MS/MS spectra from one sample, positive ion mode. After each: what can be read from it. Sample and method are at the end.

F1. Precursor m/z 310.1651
81.0337 ... 110 <C5H5O+> / 97.0285 ... 180 <C5H5O2+> / 99.0442 ... 139 <C5H7O2+> / 111.0442 ... 163 <C6H7O2+> /
127.0391 ... 239 <C6H7O3+> / 139.0392 ... 148 <C7H7O3+> / 141.0549 ... 169 <C7H9O3+> / 159.0656 ... 174 <C7H11O4+> /
169.0499 ... 128 <C8H9O4+> / 211.0599 ... 120 <C10H11O5+ (C6H13N lost)> / 232.0966 ... 155 <C13H14NO3+ (C3H10O2 lost)> / 243.0863 ... 129 /
246.1129 ... 139 <C14H16NO3+ (C2H8O2 lost)> / 250.1066 ... 135 / 264.1217 ... 138 / 278.1031 ... 229 /
292.1189 ... 372 / 292.1557 ... 131 <C16H22NO4+ (H2O lost)> / 292.1913 ... 145 / 293.1125 ... 199 /
293.1479 ... 213 / 310.1661 ... 999 <C16H24NO5+ precursor>
-> Composition C16H24NO5+; not identified further. A better scan would help confirm this. Estimated probability 0.97. tR 190 s.

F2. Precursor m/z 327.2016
75.0445 ... 30 / 87.0442 ... 35 / 89.0599 ... 999 <C4H9O2+> / 124.0759 ... 34 /
133.0861 ... 609 <C6H13O3+> / 175.0754 ... 32 / 177.1126 ... 100 <C8H17O4+> / 246.0693 ... 33 /
250.1069 ... 39 / 260.0855 ... 43 / 264.1239 ... 49 / 267.1348 ... 37 /
277.1175 ... 32 / 278.1007 ... 33 / 282.1338 ... 37 / 291.1258 ... 35 /
292.1212 ... 58 / 295.1292 ... 64 / 309.1082 ... 35 / 309.1447 ... 91 /
310.1256 ... 169 / 327.1982 ... 260 <C14H31O8+ precursor>
-> Tentatively heptaethylene glycol, OCCOCCOCCOCCOCCOCCOCCO or a related isomer (C14H30O8, [M+H]+). Estimated probability 0.67. tR 192 s.
Ranked candidates for C14H30O8 [M+H]+: heptaethylene glycol, OCCOCCOCCOCCOCCOCCOCCO (13%) | not listed (87%)

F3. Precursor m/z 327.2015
89.0599 ... 999 <C4H9O2+> / 124.0758 ... 46 / 133.0861 ... 554 <C6H13O3+> / 177.1125 ... 101 <C8H17O4+> /
180.1024 ... 45 / 189.0911 ... 47 / 246.0697 ... 61 / 250.1067 ... 62 /
260.0853 ... 82 / 264.1247 ... 75 / 267.1353 ... 63 / 277.1190 ... 52 /
282.1346 ... 60 / 291.1281 ... 44 / 292.1195 ... 110 / 295.0936 ... 44 /
295.1300 ... 121 / 309.1082 ... 72 / 309.1454 ... 142 / 310.0938 ... 44 /
310.1306 ... 229 / 327.1988 ... 312 <C14H31O8+ precursor>
-> [M+H]+ of C14H30O8; best candidate, uncertain: heptaethylene glycol, OCCOCCOCCOCCOCCOCCOCCO. A better scan would help confirm this. Estimated probability 0.58. tR 186 s.
Ranked candidates for C14H30O8 [M+H]+: heptaethylene glycol, OCCOCCOCCOCCOCCOCCOCCO (58%) | not listed (42%)

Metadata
Source given for the study: Ocean Environmental Samples
MS platform: Q Exactive
Study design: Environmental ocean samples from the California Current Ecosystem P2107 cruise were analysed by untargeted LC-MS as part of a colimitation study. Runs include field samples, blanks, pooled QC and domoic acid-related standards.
Method: Q Exactive
Study: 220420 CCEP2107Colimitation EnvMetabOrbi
Keywords: Ocean
MassIVE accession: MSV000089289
